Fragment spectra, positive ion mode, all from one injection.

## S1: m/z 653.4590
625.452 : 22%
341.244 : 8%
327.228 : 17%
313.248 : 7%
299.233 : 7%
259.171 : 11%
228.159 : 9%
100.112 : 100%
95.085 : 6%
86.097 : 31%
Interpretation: Tentatively Sporidesmolide II, CCC(C)C1N=C(O)C(C(C)C)OC(=O)C(CC(C)C)N(C)C(=O)C(C(C)C)N=C(O)C(C(C)C)OC(=O)C(CC(C)C)N=C1O or a related isomer (C34H60N4O8, [M+H]+). Retention time: 5.6 min.
Possible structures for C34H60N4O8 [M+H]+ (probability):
- Sporidesmolide II, CCC(C)C1N=C(O)C(C(C)C)OC(=O)C(CC(C)C)N(C)C(=O)C(C(C)C)N=C(O)C(C(C)C)OC(=O)C(CC(C)C)N=C1O, p=0.58
- CC(C)CC1NC(=O)C(C(C)C)NC(=O)C(C(C)C)OC(=O)C(CC(C)C)N(C)C(=O)C(C(C)C)NC(=O)C(CC(C)C)OC1=O, p=0.08
- something else, p=0.34
Assigned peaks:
- 625.452 C33H61N4O7+ loss of CO
- 313.248 C17H33N2O3+
- 299.233 C16H31N2O3+
- 259.171 C17H23O2+
- 228.159 C12H22NO3+
- 100.112 C6H14N+
- 95.085 C7H11+
- 86.097 C5H12N+

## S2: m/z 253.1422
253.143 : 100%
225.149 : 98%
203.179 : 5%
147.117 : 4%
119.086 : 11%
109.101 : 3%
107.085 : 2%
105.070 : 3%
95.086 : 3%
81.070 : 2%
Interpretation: Likely formula C14H20O4 ([M+H]+, ion C14H21O4+). Retention time: 4.7 min.
Assigned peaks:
- 253.143 C14H21O4+ precursor
- 225.149 C13H21O3+ loss of CO
- 147.117 C11H15+
- 119.086 C9H11+

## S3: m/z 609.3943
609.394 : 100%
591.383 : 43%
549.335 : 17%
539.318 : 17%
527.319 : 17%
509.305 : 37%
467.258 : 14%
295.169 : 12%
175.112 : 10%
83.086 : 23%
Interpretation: Ranked ion formulas (unconfirmed): C41H53O4+, score 0.49; C36H53N2O6+, score 0.12. Precursor loses H2O to 591.383. By mass alone: 83.086 C6H11+. Retention time: 6.0 min.

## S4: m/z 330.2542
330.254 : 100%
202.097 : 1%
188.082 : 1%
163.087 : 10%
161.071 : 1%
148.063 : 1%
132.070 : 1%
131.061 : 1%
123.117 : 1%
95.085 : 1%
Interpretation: Ranked ion formulas (unconfirmed): C20H32N3O+, score 0.64. Top candidate: [M+H]+ of C20H31N3O. If C20H32N3O+: assigned ions: 202.097 C11H12N3O+, 188.082 C10H10N3O+, 163.087 C9H11N2O+, 161.071 C9H9N2O+, 131.061 C8H7N2+, 123.117 C9H15+, 95.085 C7H11+. Retention time: 5.2 min.

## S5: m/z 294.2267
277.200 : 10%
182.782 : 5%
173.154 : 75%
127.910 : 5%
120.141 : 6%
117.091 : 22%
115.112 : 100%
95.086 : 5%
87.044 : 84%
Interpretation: Ranked ion formulas (unconfirmed): C14H32NO5+, score 0.84. If C14H32NO5+: fragments: 277.200 C14H29O5+, 173.154 C10H21O2+, 117.091 C6H13O2+, 115.112 C7H15O+, 95.086 C7H11+, 87.044 C4H7O2+. Retention time: 4.9 min.

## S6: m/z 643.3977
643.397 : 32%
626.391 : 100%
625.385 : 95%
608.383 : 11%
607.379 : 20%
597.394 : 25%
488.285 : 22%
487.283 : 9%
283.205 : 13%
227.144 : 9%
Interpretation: Likely formula C36H54N2O8 ([M+H]+, ion C36H55N2O8+). Retention time: 5.8 min.
Assigned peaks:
- 643.397 C36H55N2O8+ precursor
- 625.385 C36H53N2O7+ loss of H2O
- 607.379 C36H51N2O6+ loss of 2 H2O
- 597.394 C35H53N2O6+ loss of CH2O2
- 487.283 C27H39N2O6+
- 227.144 C16H19O+

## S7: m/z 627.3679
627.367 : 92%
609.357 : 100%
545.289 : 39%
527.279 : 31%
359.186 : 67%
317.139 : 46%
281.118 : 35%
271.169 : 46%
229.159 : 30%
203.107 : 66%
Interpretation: Ion formula probably C40H51O6+. Retention time: 5.5 min.
Assigned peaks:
- 627.367 C40H51O6+ precursor
- 609.357 C40H49O5+ loss of H2O
- 545.289 C34H41O6+ loss of C6H10
- 527.279 C34H39O5+
- 359.186 C21H27O5+
- 317.139 C18H21O5+
- 281.118 C18H17O3+
- 271.169 C18H23O2+
- 229.159 C16H21O+
- 203.107 C13H15O2+

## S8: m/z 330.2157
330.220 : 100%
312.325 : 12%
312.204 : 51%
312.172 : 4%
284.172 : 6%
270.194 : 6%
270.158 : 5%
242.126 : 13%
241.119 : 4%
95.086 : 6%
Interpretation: Ion formula probably C21H29O3+. What was isolated is the M+1 isotope of that ion. Retention time: 5.4 min.

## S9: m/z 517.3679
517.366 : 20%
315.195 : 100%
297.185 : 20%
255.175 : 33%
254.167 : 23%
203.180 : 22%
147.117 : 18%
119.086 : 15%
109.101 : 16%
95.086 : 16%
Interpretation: Ranked ion formulas (unconfirmed): C35H49O3+, score 0.25. Retention time: 5.9 min.

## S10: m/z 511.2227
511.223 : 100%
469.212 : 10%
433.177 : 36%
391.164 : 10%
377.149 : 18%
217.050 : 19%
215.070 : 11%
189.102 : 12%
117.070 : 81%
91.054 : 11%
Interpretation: Ion formula probably C31H31N2O5+. Retention time: 4.9 min.
Possible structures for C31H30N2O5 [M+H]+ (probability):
- Chrysosporazine J, COc1c2c(cc3c1C(c1ccccc1)C1C(=O)N4CC(Cc5ccccc5)N(C(C)=O)CC4C31)OCO2, p=0.34
- Chrysosporazine L, COc1cc(C2C(=Cc3ccccc3)C(=O)N3CC(Cc4ccccc4)N(C(C)=O)CC23)cc2c1OCO2, p=0.04
- something else, p=0.62
Assigned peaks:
- 511.223 C31H31N2O5+ precursor
- 469.212 C29H29N2O4+ loss of C2H2O
- 433.177 C25H25N2O5+ loss of C6H6
- 391.164 C23H23N2O4+
- 377.149 C22H21N2O4+
- 217.050 C12H9O4+
- 215.070 C13H11O3+
- 189.102 C11H13N2O+
- 117.070 C9H9+
- 91.054 C7H7+

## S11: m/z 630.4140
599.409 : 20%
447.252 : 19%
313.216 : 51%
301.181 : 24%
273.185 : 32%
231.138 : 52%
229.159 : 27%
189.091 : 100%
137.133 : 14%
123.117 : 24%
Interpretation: Ranked ion formulas (unconfirmed): C33H61NO8P+, score 0.18. Retention time: 5.8 min.

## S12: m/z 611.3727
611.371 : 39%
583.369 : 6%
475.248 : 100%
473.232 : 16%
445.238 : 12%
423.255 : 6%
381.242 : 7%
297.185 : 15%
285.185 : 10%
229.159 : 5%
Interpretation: Ranked ion formulas (unconfirmed): C40H51O5+, score 0.55; C35H51N2O7+, score 0.14. Top candidate: [M+H]+ of C40H50O5. If C40H51O5+: fragment formulas: 475.248 C30H35O5+, 473.232 C30H33O5+, 445.238 C29H33O4+, 423.255 C27H35O4+, 381.242 C25H33O3+, 297.185 C20H25O2+, 285.185 C19H25O2+, 229.159 C16H21O+. Retention time: 5.8 min.

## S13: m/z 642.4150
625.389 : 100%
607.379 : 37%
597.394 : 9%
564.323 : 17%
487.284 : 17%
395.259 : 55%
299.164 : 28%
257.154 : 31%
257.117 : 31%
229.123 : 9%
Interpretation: Ranked ion formulas (unconfirmed): C41H56NO5+, score 0.19; C36H56N3O7+, score 0.12. Precursor loses NH3 to 625.389, H2O + NH3 to 607.379. Retention time: 5.8 min.

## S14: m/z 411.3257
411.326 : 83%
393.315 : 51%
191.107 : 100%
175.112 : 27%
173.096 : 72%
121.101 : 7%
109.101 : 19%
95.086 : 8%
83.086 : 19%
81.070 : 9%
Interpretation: Ion formula C28H43O2+; adduct and structure open. Class: Steroids and steroid derivatives. Retention time: 5.9 min.
Possible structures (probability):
- Ergosterol peroxide, CC(C)C(C)C=CC(C)C1CCC2C1(C)CCC1C23C=CC2(CC(O)CCC12C)OO3 as [M+H-H2O]+, p=0.26
- C=C(CCC(C)C1CCC2C3=C(CCC21C)C1(C)CCC(O)CC1=CC3=O)C(C)C as [M+H]+ (in silico), p=0.12
- something else, p=0.62
Assigned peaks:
- 411.326 C28H43O2+ precursor
- 393.315 C28H41O+ loss of H2O
- 191.107 C12H15O2+
- 175.112 C12H15O+
- 173.096 C12H13O+
- 121.101 C9H13+
- 109.101 C8H13+
- 95.086 C7H11+
- 83.086 C6H11+
- 81.070 C6H9+

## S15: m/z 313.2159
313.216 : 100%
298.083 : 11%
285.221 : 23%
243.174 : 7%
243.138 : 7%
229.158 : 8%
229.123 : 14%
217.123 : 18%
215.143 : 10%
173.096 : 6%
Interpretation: Likely formula C21H28O2 ([M+H]+, ion C21H29O2+). Retention time: 5.3 min.
Assigned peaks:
- 313.216 C21H29O2+ precursor
- 285.221 C20H29O+ loss of CO
- 243.174 C17H23O+ loss of C4H6O
- 243.138 C16H19O2+ loss of C5H10
- 229.158 C16H21O+ loss of C5H8O
- 229.123 C15H17O2+ loss of C6H12
- 217.123 C14H17O2+ loss of C7H12
- 215.143 C15H19O+ loss of C6H10O
- 173.096 C12H13O+

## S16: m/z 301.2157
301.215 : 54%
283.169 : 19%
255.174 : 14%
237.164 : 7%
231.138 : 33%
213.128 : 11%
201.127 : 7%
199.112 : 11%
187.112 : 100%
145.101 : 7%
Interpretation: Likely formula C20H28O2 ([M+H]+, ion C20H29O2+). Retention time: 5.1 min.
Assigned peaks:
- 301.215 C20H29O2+ precursor
- 255.174 C18H23O+ loss of C2H6O
- 237.164 C18H21+ loss of C2H8O2
- 231.138 C15H19O2+ loss of C5H10
- 213.128 C15H17O+ loss of C5H12O
- 201.127 C14H17O+
- 199.112 C14H15O+
- 187.112 C13H15O+
- 145.101 C11H13+

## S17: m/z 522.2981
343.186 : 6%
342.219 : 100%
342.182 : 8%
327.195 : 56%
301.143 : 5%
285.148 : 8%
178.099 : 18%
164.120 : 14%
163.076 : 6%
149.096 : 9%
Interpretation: Ranked ion formulas (unconfirmed): C28H45NO6P+, score 0.11. Retention time: 5.9 min.

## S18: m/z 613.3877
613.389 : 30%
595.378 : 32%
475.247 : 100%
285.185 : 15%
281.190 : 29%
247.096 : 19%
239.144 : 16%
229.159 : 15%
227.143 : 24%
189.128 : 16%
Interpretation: Ranked ion formulas (unconfirmed): C40H53O5+, score 0.56; C35H53N2O7+, score 0.11. Top candidate: [M+H]+ of C40H52O5. If C40H53O5+: assigned ions: 595.378 C40H51O4+, 475.247 C30H35O5+, 285.185 C19H25O2+, 281.190 C20H25O+, 247.096 C14H15O4+, 239.144 C17H19O+, 229.159 C16H21O+, 227.143 C16H19O+, 189.128 C13H17O+. Precursor loses H2O to 595.378. Retention time: 6.0 min.

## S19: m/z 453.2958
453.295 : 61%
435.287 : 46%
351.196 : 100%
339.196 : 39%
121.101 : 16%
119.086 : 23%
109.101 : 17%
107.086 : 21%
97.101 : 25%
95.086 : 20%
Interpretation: Ion formula probably C29H41O4+. Another ion of the same compound would help confirm this. Retention time: 5.2 min.
Assigned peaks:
- 435.287 C29H39O3+ loss of H2O
- 351.196 C23H27O3+
- 339.196 C22H27O3+
- 121.101 C9H13+
- 119.086 C9H11+
- 109.101 C8H13+
- 107.086 C8H11+
- 97.101 C7H13+
- 95.086 C7H11+

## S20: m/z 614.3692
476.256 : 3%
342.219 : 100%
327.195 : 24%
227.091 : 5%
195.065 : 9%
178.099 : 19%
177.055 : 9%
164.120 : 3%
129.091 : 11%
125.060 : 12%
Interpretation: Ranked ion formulas (unconfirmed): C35H52NO8+, score 0.12. Retention time: 5.7 min.

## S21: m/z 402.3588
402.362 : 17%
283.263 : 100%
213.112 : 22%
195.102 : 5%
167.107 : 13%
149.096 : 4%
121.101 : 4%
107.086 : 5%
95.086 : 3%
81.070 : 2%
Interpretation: Tentatively 2-hexadecanoyloxyethyl-bis(2-hydroxyethyl)-methylazanium, CCCCCCCCCCCCCCCC(=O)OCC[N+](C)(CCO)CCO or a related isomer (C23H48NO4, [M]+). A better scan would help confirm this. Retention time: 5.4 min.
Possible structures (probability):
- 2-hexadecanoyloxyethyl-bis(2-hydroxyethyl)-methylazanium, CCCCCCCCCCCCCCCC(=O)OCC[N+](C)(CCO)CCO as [M]+, p=0.64
- 2-[2-[2-(methylamino)ethoxy]ethoxy]ethyl hexadecanoate, CCCCCCCCCCCCCCCC(=O)OCCOCCOCCNC as [M+H]+, p=0.05
- something else, p=0.31
Assigned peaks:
- 402.362 C23H48NO4+ precursor
- 283.263 C18H35O2+
- 167.107 C10H15O2+
- 149.096 C10H13O+
- 107.086 C8H11+

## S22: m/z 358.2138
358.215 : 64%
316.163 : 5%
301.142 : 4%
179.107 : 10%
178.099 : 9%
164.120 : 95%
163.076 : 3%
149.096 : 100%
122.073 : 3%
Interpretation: Ranked ion formulas (unconfirmed): C20H28N3O3+, score 0.36. Retention time: 5.9 min.

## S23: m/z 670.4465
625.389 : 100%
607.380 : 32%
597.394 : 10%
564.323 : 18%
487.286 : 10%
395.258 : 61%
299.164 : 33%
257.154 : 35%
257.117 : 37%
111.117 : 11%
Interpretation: Ranked ion formulas (unconfirmed): C36H65NO8P+, score 0.11. Precursor loses C2H7N to 625.389. By mass alone: 111.117 C8H15+. Retention time: 5.8 min.

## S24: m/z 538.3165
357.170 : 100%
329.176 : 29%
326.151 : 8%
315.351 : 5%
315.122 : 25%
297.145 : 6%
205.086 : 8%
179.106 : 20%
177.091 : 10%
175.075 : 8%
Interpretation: Tentatively COc1cc(C(C)C)c(Oc2c(C)c(OC)cc(C(C)C)c2OC2=C(C)C(=O)C=C(C(C)C)C2=O)cc1C or a related isomer (C32H40O6, [M+NH4]+). Retention time: 5.7 min.
Possible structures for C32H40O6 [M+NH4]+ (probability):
- COc1cc(C(C)C)c(Oc2c(C)c(OC)cc(C(C)C)c2OC2=C(C)C(=O)C=C(C(C)C)C2=O)cc1C, p=0.40
- something else, p=0.60
Assigned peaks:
- 357.170 C21H25O5+
- 329.176 C20H25O4+
- 315.122 C18H19O5+
- 205.086 C12H13O3+
- 179.106 C11H15O2+
- 177.091 C11H13O2+
- 175.075 C11H11O2+

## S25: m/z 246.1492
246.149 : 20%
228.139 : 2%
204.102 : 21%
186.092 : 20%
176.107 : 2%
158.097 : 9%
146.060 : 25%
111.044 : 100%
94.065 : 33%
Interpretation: Likely formula C15H19NO2 ([M+H]+, ion C15H20NO2+). Retention time: 4.8 min.
Assigned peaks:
- 246.149 C15H20NO2+ precursor
- 204.102 C12H14NO2+ loss of C3H6
- 186.092 C12H12NO+ loss of C3H8O
- 158.097 C11H12N+ loss of C4H8O2
- 146.060 C9H8NO+
- 111.044 C6H7O2+
- 94.065 C6H8N+

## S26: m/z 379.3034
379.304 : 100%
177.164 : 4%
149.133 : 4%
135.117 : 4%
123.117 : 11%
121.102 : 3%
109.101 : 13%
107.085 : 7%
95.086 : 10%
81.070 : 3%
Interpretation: Ion formula probably C24H43OS+. Retention time: 6.0 min.
Assigned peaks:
- 379.304 C24H43OS+ precursor
- 177.164 C13H21+
- 149.133 C11H17+
- 135.117 C10H15+
- 123.117 C9H15+
- 121.102 C9H13+
- 109.101 C8H13+
- 107.085 C8H11+
- 95.086 C7H11+
- 81.070 C6H9+

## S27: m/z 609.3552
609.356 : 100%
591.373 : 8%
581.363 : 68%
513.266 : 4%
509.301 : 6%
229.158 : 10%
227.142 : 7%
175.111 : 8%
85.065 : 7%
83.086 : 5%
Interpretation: Precursor loses CO to 581.363. By mass alone: 83.086 C6H11+. Retention time: 5.8 min.

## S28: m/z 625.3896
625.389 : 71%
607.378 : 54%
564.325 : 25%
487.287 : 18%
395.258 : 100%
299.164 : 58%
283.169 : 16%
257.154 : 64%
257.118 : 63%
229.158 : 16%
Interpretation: Ion formula probably C36H53N2O7+. Another ion of the same compound would help confirm this. Retention time: 5.8 min.
Assigned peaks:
- 625.389 C36H53N2O7+ precursor
- 607.378 C36H51N2O6+ loss of H2O
- 283.169 C19H23O2+
- 257.154 C17H21O2+
- 257.118 C16H17O3+
- 229.158 C16H21O+

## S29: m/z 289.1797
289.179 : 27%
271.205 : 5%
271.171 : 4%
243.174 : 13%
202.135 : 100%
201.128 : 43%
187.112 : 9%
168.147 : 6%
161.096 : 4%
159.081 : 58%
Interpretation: Ion formula probably C18H25O3+. Retention time: 5.0 min.
Assigned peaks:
- 289.179 C18H25O3+ precursor
- 271.171 C18H23O2+ loss of H2O
- 243.174 C17H23O+ loss of CH2O2
- 201.128 C14H17O+ loss of C4H8O2
- 187.112 C13H15O+
- 161.096 C11H13O+
- 159.081 C11H11O+

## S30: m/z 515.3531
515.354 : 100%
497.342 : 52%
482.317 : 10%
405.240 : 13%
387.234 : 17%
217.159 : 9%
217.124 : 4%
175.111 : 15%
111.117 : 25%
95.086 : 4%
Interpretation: Ranked ion formulas (unconfirmed): C35H47O3+, score 0.78. If C35H47O3+: fragments: 497.342 C35H45O2+, 405.240 C27H33O3+, 387.234 C27H31O2+, 217.159 C15H21O+, 217.124 C14H17O2+, 175.111 C12H15O+, 111.117 C8H15+, 95.086 C7H11+. Precursor loses H2O to 497.342. Retention time: 5.7 min.

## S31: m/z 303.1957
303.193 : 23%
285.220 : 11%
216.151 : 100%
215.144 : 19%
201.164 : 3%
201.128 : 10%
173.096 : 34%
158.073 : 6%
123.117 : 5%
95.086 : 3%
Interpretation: Tentatively CCCC(C1=Cc2ccc(OC)cc2CC1)C(C)(C)C(=O)O or a related isomer (C19H26O3, [M+H]+). Retention time: 5.3 min.
Possible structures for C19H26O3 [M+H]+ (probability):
- CCCC(C1=Cc2ccc(OC)cc2CC1)C(C)(C)C(=O)O, p=0.40
- something else, p=0.60
Assigned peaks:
- 303.193 C19H27O3+ precursor
- 215.144 C15H19O+ loss of C4H8O2
- 201.128 C14H17O+
- 173.096 C12H13O+
- 123.117 C9H15+

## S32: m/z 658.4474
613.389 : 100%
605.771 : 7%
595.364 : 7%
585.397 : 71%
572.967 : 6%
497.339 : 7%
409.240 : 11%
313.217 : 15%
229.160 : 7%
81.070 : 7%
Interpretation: Ranked ion formulas (unconfirmed): C35H65NO8P+, score 0.13. Precursor loses C2H7N to 613.389. Retention time: 5.9 min.

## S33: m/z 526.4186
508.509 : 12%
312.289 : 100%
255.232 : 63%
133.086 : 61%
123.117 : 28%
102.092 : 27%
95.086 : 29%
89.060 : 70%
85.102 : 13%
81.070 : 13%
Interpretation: By mass alone: 89.060 C4H9O2+, 85.102 C6H13+. Commonly read as 89.060 (polyethylene glycol unit), though other structures fit. Retention time: 5.5 min.

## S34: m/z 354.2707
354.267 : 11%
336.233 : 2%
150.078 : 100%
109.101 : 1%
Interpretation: Ion formula probably C21H37O4+. What was isolated is the M+1 isotope of that ion. Retention time: 5.4 min.

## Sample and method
Listed for the study as a whole: Pseudomonas, Bacillus, Melon
Acquired on: Q Exactive
Study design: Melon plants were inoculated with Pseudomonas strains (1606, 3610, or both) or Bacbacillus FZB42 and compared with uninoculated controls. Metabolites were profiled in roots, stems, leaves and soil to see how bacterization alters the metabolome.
Run details: material: soil; treatment: Bacillus FZB42
Dataset: bacterized plants
